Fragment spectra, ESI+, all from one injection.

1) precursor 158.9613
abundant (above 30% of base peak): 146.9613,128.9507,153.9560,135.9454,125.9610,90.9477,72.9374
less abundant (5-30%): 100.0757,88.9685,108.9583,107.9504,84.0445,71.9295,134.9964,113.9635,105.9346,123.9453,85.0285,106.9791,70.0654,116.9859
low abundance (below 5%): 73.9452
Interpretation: Likely inorganic or metal-containing ion. (p = 0.80). RT = 191 s

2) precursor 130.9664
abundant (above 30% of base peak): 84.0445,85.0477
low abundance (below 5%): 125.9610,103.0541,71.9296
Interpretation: Likely iron adduct ion: FeC2H5NO2+. (p = 0.97). RT = 191 s

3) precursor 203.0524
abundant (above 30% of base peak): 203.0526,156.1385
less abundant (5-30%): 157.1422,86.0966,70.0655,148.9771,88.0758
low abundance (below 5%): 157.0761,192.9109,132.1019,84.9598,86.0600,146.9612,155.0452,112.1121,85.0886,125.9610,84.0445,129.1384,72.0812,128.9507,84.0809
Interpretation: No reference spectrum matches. No formula scored well. Small ions: 157.0761 C10H9N2+, 155.0452 C6H7N2O3+, 84.0445 C4H6NO+. RT = 198 s

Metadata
Species: Ampelomyces
Mass spectrometer: Q Exactive
This injection: extract: methanol-water (1:1); method: Scherzo column, positive ESI, Q Exactive; material: fungal Filtrate
Dataset: Tomato Endophyte Positive Mode
